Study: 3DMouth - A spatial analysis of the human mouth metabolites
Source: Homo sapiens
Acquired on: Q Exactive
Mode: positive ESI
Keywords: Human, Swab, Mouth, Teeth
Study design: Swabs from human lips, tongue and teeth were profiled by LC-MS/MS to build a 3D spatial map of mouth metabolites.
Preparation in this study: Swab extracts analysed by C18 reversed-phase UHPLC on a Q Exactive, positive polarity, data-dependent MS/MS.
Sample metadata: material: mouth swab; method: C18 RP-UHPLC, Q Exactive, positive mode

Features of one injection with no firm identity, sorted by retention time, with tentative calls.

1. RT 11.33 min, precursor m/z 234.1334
83.051:6[C5H7O+] 84.961:2 88.023:4 89.024:1 89.061:6[C4H9O2+] 90.949:4 101.061:10[C5H9O2+] 111.044:28[C6H7O2+] 113.964:31 128.072:2 129.055:16[C6H9O3+] 131.974:25 141.960:2 147.066:2 155.070:47 155.977:6 156.076:5 163.029:2 170.916:2 173.081:68[C8H13O4+ (loss of C2H7NO)] 174.084:7 179.108:2 184.932:1 188.093:2 188.927:12 193.930:16 197.893:1 199.097:7[C10H15O4+ (loss of H2O + NH3)] 199.929:1 211.942:25 214.087:3 214.916:2 215.901:2 217.107:100[C10H17O5+ (loss of NH3)] 218.111:14 228.965:1
Annotation: [M+NH4]+ of C10H16O5; a weak lead is Lactone G (AA-DEG), O=C1CCCCC(=O)OCCOCCO1 or something close to it. (p = 0.66).
Candidates for C10H16O5 [M+NH4]+, with the chance of each: Lactone G (AA-DEG), O=C1CCCCC(=O)OCCOCCO1: 0.43 | 1,2,7-trioxacyclotridecane-8,13-dione, O=C1CCCCC(=O)OOCCCCO1: 0.03 | none of these: 0.54

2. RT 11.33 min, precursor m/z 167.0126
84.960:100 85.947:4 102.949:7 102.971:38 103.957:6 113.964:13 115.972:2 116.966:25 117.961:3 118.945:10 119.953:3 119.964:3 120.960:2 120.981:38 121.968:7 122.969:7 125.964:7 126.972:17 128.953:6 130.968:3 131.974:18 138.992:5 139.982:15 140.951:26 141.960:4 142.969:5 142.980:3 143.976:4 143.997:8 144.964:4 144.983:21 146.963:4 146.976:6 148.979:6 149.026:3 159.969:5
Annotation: Reads as inorganic or metal-containing ion. (p = 0.80)

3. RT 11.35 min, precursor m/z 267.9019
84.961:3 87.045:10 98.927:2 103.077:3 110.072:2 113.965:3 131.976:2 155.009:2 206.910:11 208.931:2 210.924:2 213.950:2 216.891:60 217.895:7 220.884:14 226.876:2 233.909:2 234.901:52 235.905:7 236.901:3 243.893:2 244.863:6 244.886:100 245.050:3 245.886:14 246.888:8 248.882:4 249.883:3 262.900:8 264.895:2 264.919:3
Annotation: Reads as inorganic or metal-containing ion. (p = 0.80)

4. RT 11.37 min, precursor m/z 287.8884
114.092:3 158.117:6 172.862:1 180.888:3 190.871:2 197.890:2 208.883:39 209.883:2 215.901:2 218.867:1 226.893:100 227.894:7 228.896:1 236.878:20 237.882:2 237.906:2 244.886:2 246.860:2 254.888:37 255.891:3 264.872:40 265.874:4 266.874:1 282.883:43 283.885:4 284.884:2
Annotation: Reads as inorganic or metal-containing ion. (p = 0.80)

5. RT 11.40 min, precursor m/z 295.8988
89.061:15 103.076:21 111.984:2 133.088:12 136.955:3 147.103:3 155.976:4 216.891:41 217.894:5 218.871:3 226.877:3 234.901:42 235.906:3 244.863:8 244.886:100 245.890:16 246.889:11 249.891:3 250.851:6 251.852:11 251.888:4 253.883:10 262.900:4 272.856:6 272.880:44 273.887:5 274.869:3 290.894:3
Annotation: Reads as inorganic or metal-containing ion. (p = 0.80)

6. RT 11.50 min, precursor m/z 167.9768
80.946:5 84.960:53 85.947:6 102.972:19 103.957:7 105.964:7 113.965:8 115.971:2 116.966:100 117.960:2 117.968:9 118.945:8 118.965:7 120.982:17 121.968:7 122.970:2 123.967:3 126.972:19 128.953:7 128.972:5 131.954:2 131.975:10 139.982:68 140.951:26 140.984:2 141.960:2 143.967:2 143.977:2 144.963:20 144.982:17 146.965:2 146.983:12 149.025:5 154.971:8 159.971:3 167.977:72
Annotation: Reads as inorganic or metal-containing ion. (p = 0.80)

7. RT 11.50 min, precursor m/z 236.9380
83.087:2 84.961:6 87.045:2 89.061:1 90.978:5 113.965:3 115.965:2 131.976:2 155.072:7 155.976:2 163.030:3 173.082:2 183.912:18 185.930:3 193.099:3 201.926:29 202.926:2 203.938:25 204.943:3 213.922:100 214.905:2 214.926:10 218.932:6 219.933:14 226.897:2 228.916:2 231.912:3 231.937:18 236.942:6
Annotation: Reads as inorganic or metal-containing ion. (p = 0.80)

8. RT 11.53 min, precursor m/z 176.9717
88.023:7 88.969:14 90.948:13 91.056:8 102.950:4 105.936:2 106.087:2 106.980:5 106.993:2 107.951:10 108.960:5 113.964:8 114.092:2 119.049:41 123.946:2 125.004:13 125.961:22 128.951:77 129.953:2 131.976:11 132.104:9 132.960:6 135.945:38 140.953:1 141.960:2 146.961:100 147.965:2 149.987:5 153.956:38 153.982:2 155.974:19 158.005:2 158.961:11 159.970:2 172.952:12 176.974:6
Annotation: Reads as inorganic or metal-containing ion. (p = 0.80)

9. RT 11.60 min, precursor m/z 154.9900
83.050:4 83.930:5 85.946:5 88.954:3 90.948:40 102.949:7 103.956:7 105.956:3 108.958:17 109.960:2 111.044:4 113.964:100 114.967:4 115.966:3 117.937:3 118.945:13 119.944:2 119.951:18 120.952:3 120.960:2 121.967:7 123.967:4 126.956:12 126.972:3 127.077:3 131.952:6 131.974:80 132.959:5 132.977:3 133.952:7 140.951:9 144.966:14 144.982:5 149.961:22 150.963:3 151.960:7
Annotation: Reads as inorganic or metal-containing ion. (p = 0.80)

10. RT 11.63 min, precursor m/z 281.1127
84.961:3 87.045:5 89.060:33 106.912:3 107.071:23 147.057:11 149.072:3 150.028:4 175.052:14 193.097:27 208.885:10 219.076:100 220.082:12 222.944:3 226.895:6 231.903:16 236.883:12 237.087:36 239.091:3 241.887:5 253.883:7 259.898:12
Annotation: Candidate ion formulas, none certain: C13H17N2O5+, score 0.50. Top candidate: [M+H]+ of C13H16N2O5. Under C13H17N2O5+: fragments: 237.087 C11H13N2O4+, 219.076 C11H11N2O3+, 193.097 C10H13N2O2+, 107.071 C4H11O3+, 89.060 C4H9O2+, 87.045 C4H7O2+. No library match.

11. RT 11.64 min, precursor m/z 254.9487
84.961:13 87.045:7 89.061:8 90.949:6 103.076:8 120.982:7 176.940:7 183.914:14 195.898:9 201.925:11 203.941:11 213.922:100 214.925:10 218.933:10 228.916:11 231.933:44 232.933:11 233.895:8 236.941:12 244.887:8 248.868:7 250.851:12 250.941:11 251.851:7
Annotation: Reads as inorganic or metal-containing ion. (p = 0.80)

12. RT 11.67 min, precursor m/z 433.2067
83.050:6[C5H7O+] 83.086:2 89.024:1 101.060:2 111.044:12[C6H7O2+] 113.060:2 127.075:4[C7H11O2+] 129.055:6[C6H9O3+] 137.059:1 155.070:100 156.073:10 173.081:23[C8H13O4+] 174.084:2 199.096:2 217.107:16[C10H17O5+] 218.110:2 261.133:2 345.154:2 389.180:8[C18H29O9+ (loss of C2H4O)] 390.184:2 433.206:37[C20H33O10+ precursor]
Annotation: [M+H]+ of C20H32O10; best candidate, uncertain: 1,4,7,14,17,20-hexaoxacyclohexacosane-8,13,21,26-tetrone, O=C1CCCCC(=O)OCCOCCOC(=O)CCCCC(=O)OCCOCCO1. Likely class: Carboxylic acids and derivatives. (p = 0.67).
Candidates for C20H32O10 [M+H]+, with the chance of each: 1,4,7,14,17,20-hexaoxacyclohexacosane-8,13,21,26-tetrone, O=C1CCCCC(=O)OCCOCCOC(=O)CCCCC(=O)OCCOCCO1: 0.67 | none of these: 0.33

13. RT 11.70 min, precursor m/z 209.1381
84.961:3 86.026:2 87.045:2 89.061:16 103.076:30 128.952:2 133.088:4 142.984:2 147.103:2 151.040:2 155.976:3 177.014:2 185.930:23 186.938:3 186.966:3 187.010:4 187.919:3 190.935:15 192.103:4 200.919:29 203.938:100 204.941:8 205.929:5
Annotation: Composition C9H21O5+; not identified further. Much of the strong signal is not assigned to this ion.

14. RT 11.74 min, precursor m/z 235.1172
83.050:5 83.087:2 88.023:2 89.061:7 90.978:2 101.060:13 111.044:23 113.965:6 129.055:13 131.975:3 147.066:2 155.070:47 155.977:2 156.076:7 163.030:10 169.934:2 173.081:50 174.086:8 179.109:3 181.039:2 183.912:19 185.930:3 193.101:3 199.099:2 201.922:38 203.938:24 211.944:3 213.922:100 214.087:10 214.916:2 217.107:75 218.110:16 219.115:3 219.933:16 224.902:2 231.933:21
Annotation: Likely formula C10H18O6 ([M+H]+, ion C10H19O6+). Much of the strong signal is not assigned to this ion.

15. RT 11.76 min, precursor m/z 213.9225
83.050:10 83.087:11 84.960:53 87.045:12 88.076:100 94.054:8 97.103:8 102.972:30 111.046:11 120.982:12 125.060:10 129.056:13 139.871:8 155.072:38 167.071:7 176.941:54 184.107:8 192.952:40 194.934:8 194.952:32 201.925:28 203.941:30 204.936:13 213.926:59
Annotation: Reads as iron adduct ion (FeC2H6O6S+). (p = 0.84)

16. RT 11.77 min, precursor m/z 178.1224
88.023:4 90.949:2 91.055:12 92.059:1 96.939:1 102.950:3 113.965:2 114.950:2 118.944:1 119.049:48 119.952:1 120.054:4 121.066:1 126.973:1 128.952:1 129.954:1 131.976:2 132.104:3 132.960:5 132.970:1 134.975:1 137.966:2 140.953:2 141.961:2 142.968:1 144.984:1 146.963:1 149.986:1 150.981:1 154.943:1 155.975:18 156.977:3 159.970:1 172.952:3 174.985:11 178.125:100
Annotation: Losses from the precursor: C3H9N to 119.049. Low-mass fragments fit 91.055 C7H7+. Commonly read as 91.055 (benzyl or tropylium), though other structures fit. No confident formula. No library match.
